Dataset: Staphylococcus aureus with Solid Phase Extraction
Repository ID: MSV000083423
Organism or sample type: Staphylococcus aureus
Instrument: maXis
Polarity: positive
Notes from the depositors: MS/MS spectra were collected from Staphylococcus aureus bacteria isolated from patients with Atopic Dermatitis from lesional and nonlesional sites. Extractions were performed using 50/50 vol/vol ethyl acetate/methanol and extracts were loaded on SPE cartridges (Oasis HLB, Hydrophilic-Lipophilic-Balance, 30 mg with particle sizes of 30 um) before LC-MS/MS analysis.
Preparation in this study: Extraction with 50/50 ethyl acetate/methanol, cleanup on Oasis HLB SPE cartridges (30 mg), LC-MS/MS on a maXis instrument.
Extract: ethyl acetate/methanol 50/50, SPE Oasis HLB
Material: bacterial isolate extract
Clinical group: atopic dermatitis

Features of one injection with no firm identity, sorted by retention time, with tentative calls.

{"title": 1, "rt_seconds": 160, "precursor_mz": 417.2114, "peaks": [[417.2123,100,"precursor"],[302.1496,67,"C16H20N3O3+"],[155.0829,53],[263.1419,25,"C19H19O+"],[274.1552,12],[303.1636,12,"C12H23N4O5+"],[120.0829,8],[127.0852,7,"C6H11N2O+"],[217.1413,7],[304.8305,7]]}
Result: Likely formula C21H28N4O5 ([M+H]+, ion C21H29N4O5+). Likely class: Polypeptides. This scan alone may not settle the call. Estimated probability 0.93.
Candidates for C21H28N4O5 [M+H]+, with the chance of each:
NCC(=O)N1CCCC1C(=O)NC(Cc1ccccc1)C(=O)N1CCCC1C(=O)O (in silico), p=14%
none of these, p=86%

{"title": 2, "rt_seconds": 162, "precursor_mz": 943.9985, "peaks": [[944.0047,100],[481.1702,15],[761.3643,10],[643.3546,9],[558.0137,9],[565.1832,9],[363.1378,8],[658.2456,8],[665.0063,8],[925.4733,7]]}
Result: Not annotated.

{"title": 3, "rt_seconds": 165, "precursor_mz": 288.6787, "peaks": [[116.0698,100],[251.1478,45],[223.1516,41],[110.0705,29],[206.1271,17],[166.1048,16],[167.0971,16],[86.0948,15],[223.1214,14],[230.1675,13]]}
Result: Low-mass fragments fit 86.0948 C5H12N+. Possible markers: 86.0948 (leucine or isoleucine immonium).

{"title": 4, "rt_seconds": 176, "precursor_mz": 439.2890, "peaks": [[439.2910,100,"precursor"],[229.1555,23],[211.1465,23,"C16H19+"],[183.1455,17],[326.2039,12,"C16H28N3O4+"],[325.2321,9],[324.2330,7],[230.1547,7,"C15H20NO+"],[173.1280,6,"C8H17N2O2+"],[183.1188,5]]}
Result: Likely formula C22H38N4O5 ([M+H]+, ion C22H39N4O5+). Likely class: Polypeptides. This scan alone may not settle the call. Estimated probability 0.93.

{"title": 5, "rt_seconds": 178, "precursor_mz": 588.3013, "peaks": [[588.2975,100,"precursor"],[344.1790,44],[227.1040,23],[217.1357,20],[229.1163,20,"C10H17N2O4+"],[183.1116,13,"C9H15N2O2+"],[245.1147,11],[199.1077,11,"C9H15N2O3+"],[341.1752,11,"C21H25O4+"],[230.1205,9]]}
Result: Likely formula C29H41N5O8 ([M+H]+, ion C29H42N5O8+). This scan alone may not settle the call. Estimated probability 0.89.

{"title": 6, "rt_seconds": 182, "precursor_mz": 558.3273, "peaks": [[360.1906,100],[263.1404,51],[361.1967,18],[558.3300,16,"precursor"],[347.2251,6],[199.1400,5],[296.2075,5],[129.0973,5],[275.0879,5,"C15H15O5+"],[453.9177,5]]}
Result: [M+H]+ of C29H43N5O6; probably CC(C)C(N)C(=O)NC(C(=O)N1CCCC1C(=O)N1CCCC1C(=O)NC(Cc1ccccc1)C(=O)O)C(C)C or a near isomer. This scan alone may not settle the call. Estimated probability 0.74.
Candidates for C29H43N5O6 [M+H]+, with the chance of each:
CC(C)C(N)C(=O)NC(C(=O)N1CCCC1C(=O)N1CCCC1C(=O)NC(Cc1ccccc1)C(=O)O)C(C)C, p=74%
none of these, p=26%

{"title": 7, "rt_seconds": 186, "precursor_mz": 558.3274, "peaks": [[360.1917,100,"C19H26N3O4+"],[263.1389,19,"C14H19N2O3+"],[361.1913,18],[558.3279,15,"precursor"],[166.0861,6,"C9H12NO2+"],[362.2017,5,"C14H28N5O6+"],[199.1402,3],[167.1159,3],[351.1170,3],[323.1351,2]]}
Result: [M+H]+ of C29H43N5O6; probably CC(C)C(N)C(=O)NC(C(=O)N1CCCC1C(=O)N1CCCC1C(=O)NC(Cc1ccccc1)C(=O)O)C(C)C or a near isomer. Estimated probability 0.75.
Candidates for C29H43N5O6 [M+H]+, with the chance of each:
CC(C)C(N)C(=O)NC(C(=O)N1CCCC1C(=O)N1CCCC1C(=O)NC(Cc1ccccc1)C(=O)O)C(C)C, p=75%
none of these, p=25%

{"title": 8, "rt_seconds": 186, "precursor_mz": 473.2750, "peaks": [[473.2771,100,"precursor"],[245.1284,21,"C14H17N2O2+"],[217.1340,17,"C13H17N2O+"],[195.1148,16,"C15H15+"],[229.1571,12,"C16H21O+"],[376.2272,10],[279.1725,7],[377.2293,6],[263.1318,5,"C9H19N4O5+"],[218.1193,5]]}
Result: Likely formula C25H36N4O5 ([M+H]+, ion C25H37N4O5+). This scan alone may not settle the call. Estimated probability 0.92.
Candidates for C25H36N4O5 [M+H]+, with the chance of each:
CCC(C)C(NC(=O)C1CCCN1C(=O)C(Cc1ccccc1)NC(=O)C1CCCN1)C(=O)O (in silico), p=17%
CC(C)CC(NC(=O)C1CCCN1C(=O)C(Cc1ccccc1)NC(=O)C1CCCN1)C(=O)O (in silico), p=3%
none of these, p=80%

{"title": 9, "rt_seconds": 186, "precursor_mz": 587.3182, "peaks": [[587.3206,100,"precursor"],[286.1774,45],[287.1252,29],[99.0442,29,"C5H7O2+"],[207.1018,25,"C12H15O3+"],[184.1081,24,"C8H14N3O2+"],[379.1129,23],[288.1766,22],[226.9482,22],[120.0823,20]]}
Result: Likely formula C29H42N6O7 ([M+H]+, ion C29H43N6O7+). Likely class: Polypeptides. This scan alone may not settle the call. Estimated probability 0.87.
Candidates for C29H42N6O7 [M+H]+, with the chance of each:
CC(C)CC(NC(=O)C1CCCN1C(=O)C(Cc1ccccc1)NC(=O)C1CCCN1C(=O)CN)C(=O)NCC(=O)O (in silico), p=10%
CCC(C)C(NC(=O)C1CCCN1C(=O)C(Cc1ccccc1)NC(=O)C1CCCN1C(=O)CN)C(=O)NCC(=O)O (in silico), p=5%
none of these, p=85%

{"title": 10, "rt_seconds": 186, "precursor_mz": 627.3463, "peaks": [[627.3453,100,"precursor"],[383.2217,76],[229.1557,58],[286.1746,50,"C13H24N3O4+"],[230.1489,25,"C10H20N3O3+"],[245.1221,21],[169.0854,20,"C9H13O3+"],[148.0802,17],[287.1809,17],[117.0734,16]]}
Result: Likely formula C32H46N6O7 ([M+H]+, ion C32H47N6O7+). Estimated probability 0.72.
Candidates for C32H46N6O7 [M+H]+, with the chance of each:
Isoleucine, L-prolyl-phenylalanyl-prolylglycyl-prolyl-, CCC(C)C(NC(=O)C1CCCN1C(=O)CNC(=O)C1CCCN1C(=O)C(Cc1ccccc1)NC(=O)C1CCCN1)C(=O)O, p=38%
none of these, p=62%

{"title": 11, "rt_seconds": 187, "precursor_mz": 627.3499, "peaks": [[627.3522,100,"precursor"],[383.2351,50],[229.1532,32,"C11H21N2O3+"],[286.1782,22],[245.1279,15,"C14H17N2O2+"],[384.2238,13],[217.1338,10,"C13H17N2O+"],[155.0788,9],[341.1621,8],[319.0286,7,"C12H7N4O7+"]]}
Result: Likely formula C32H46N6O7 ([M+H]+, ion C32H47N6O7+). Estimated probability 0.75.
Candidates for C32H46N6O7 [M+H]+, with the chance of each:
Isoleucine, L-prolyl-phenylalanyl-prolylglycyl-prolyl-, CCC(C)C(NC(=O)C1CCCN1C(=O)CNC(=O)C1CCCN1C(=O)C(Cc1ccccc1)NC(=O)C1CCCN1)C(=O)O, p=48%
none of these, p=52%

{"title": 12, "rt_seconds": 196, "precursor_mz": 530.2972, "peaks": [[229.1531,100,"C11H21N2O3+"],[530.2941,57,"precursor"],[302.1453,12,"C11H20N5O5+"],[220.8843,9],[230.1602,9,"C9H20N5O2+"],[155.0768,8],[229.1216,8,"C15H17O2+"],[127.0861,8,"C6H11N2O+"],[212.0922,7],[371.2115,7,"C25H27N2O+"]]}
Result: Tentatively CCC(C)C(NC(=O)C1CCCN1C(=O)CNC(=O)C1CCCN1C(=O)C(N)Cc1ccccc1)C(=O)O or a related isomer (C27H39N5O6, [M+H]+). This scan alone may not settle the call. Estimated probability 0.52.
Candidates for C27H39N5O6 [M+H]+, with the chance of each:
CCC(C)C(NC(=O)C1CCCN1C(=O)CNC(=O)C1CCCN1C(=O)C(N)Cc1ccccc1)C(=O)O, p=33%
CC(C)CC(NC(=O)C1CCCN1C(=O)CNC(=O)C1CCCN1C(=O)C(N)Cc1ccccc1)C(=O)O (in silico), p=7%
CCC(C)C(NC(=O)C1CCCN1C(=O)C(Cc1ccccc1)NC(=O)C1CCCN1C(=O)CN)C(=O)O, p=3%
none of these, p=57%

{"title": 13, "rt_seconds": 209, "precursor_mz": 552.3723, "peaks": [[552.3713,100,"precursor"],[229.1521,53],[183.1486,37,"C10H19N2O+"],[230.1582,29,"C9H20N5O2+"],[211.1478,17,"C16H19+"],[324.2141,14],[324.1763,12,"C17H26NO5+"],[201.1177,11],[490.9600,10],[238.9543,10]]}
Result: Likely formula C28H49N5O6 ([M+H]+, ion C28H50N5O6+). This scan alone may not settle the call. Estimated probability 0.88.
Candidates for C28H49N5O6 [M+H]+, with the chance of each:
CCC(C)C(N)C(=O)N1CCCC1C(=O)NC(C(=O)N1CCCC1C(=O)NC(C(=O)O)C(C)CC)C(C)CC (in silico), p=13%
CC(C)CC(N)C(=O)N1CCCC1C(=O)NC(CC(C)C)C(=O)N1CCCC1C(=O)NC(CC(C)C)C(=O)O, p=4%
none of these, p=83%

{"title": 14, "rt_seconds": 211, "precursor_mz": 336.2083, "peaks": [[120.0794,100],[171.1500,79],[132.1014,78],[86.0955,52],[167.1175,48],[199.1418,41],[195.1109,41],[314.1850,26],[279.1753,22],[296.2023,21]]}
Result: Low-mass fragments fit 86.0955 C5H12N+. Possible markers: 86.0955 (leucine or isoleucine immonium).

{"title": 15, "rt_seconds": 218, "precursor_mz": 671.4114, "peaks": [[473.2758,100,"C25H37N4O5+"],[671.4120,40,"precursor"],[474.2775,25],[376.2217,12],[279.1714,12],[377.2253,9],[342.1779,7],[245.1329,7],[296.1935,5],[263.1331,4,"C9H19N4O5+"]]}
Result: Tentatively CC(C)CC(NC(=O)C(Cc1ccccc1)NC(=O)C1CCCN1C(=O)C1CCCN1C(=O)C(NC(=O)C(N)C(C)C)C(C)C)C(=O)O or a related isomer (C35H54N6O7, [M+H]+). Likely class: Polypeptides. Estimated probability 0.54.
Candidates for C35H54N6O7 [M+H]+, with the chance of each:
CC(C)CC(NC(=O)C(Cc1ccccc1)NC(=O)C1CCCN1C(=O)C1CCCN1C(=O)C(NC(=O)C(N)C(C)C)C(C)C)C(=O)O, p=54%
CCC(C)C(NC(=O)C(Cc1ccccc1)NC(=O)C1CCCN1C(=O)C1CCCN1C(=O)C(NC(=O)C(N)C(C)C)C(C)C)C(=O)O (in silico), p=5%
none of these, p=41%
